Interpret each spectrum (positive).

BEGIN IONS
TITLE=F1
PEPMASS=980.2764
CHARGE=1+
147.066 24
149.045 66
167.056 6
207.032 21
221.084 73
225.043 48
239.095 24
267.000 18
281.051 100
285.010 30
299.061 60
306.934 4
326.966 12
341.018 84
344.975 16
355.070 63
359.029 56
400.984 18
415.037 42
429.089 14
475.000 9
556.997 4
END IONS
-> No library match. No confident formula. Low-mass fragments fit 149.045 C5H9O5+, 147.066 C6H11O4+. It comes off at 1481 s.

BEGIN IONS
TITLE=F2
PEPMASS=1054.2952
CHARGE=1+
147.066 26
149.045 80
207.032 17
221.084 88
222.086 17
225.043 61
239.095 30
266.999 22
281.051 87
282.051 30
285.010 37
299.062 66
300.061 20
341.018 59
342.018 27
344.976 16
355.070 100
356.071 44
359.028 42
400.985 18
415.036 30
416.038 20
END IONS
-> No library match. No confident formula. Low-mass fragments fit 149.045 C5H9O5+, 147.066 C6H11O4+. It comes off at 1498 s.

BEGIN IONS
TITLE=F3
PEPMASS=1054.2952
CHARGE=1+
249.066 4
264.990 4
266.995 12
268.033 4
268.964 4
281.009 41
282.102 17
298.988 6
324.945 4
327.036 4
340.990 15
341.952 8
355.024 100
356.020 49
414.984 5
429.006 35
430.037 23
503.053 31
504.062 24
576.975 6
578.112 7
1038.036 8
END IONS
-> Reads as siloxane background ion. A better scan would help confirm this. It comes off at 1499 s.

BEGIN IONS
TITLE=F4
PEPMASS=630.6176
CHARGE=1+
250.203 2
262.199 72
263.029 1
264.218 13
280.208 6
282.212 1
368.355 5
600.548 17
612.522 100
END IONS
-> Composition C42H80NO2+; not identified further. A better scan would help confirm this. Much of the strong signal is not assigned to this ion. It comes off at 1474 s.

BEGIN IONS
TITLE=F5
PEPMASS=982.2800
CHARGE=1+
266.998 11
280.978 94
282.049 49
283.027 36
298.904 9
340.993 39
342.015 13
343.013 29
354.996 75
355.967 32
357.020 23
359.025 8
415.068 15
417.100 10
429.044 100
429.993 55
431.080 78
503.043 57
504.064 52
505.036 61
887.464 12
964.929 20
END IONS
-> Ion formula probably C43H52NO25+. It comes off at 1481 s.
Peak assignments: 266.998 C7H7O11+; 280.978 C7H5O12+; 342.015 C5H12NO16+; 343.013 C9H11O14+; 359.025 C13H11O12+; 415.068 C23H13NO7+•; 429.044 C20H13O11+; 429.993 C7H12NO20+

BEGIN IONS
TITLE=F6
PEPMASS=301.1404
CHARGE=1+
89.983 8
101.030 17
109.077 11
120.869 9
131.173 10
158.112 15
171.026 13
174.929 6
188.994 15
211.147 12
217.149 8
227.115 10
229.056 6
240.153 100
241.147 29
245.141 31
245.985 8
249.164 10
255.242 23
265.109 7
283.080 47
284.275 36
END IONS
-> Composition C16H22NaO4+; not identified further. Another ion of the same compound would help confirm this. It comes off at 1487 s.

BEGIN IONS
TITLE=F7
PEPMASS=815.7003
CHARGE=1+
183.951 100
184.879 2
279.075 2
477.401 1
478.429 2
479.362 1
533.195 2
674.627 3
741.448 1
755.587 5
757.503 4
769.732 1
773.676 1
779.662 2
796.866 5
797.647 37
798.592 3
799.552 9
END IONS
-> Ion formula probably C47H96N2O6P+. A better scan would help confirm this. Much of the strong signal is not assigned to this ion. It comes off at 1497 s.

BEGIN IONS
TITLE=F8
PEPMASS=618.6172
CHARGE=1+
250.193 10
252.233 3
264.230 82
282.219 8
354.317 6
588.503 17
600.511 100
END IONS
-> Composition C41H80NO2+; not identified further. A better scan would help confirm this. Much of the strong signal is not assigned to this ion. It comes off at 1492 s.

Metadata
Source: Homo sapiens
Acquired on: LTQ Velos ETD
Method: LC-MS/MS lipidomics, positive mode
Material: blood plasma
Clinical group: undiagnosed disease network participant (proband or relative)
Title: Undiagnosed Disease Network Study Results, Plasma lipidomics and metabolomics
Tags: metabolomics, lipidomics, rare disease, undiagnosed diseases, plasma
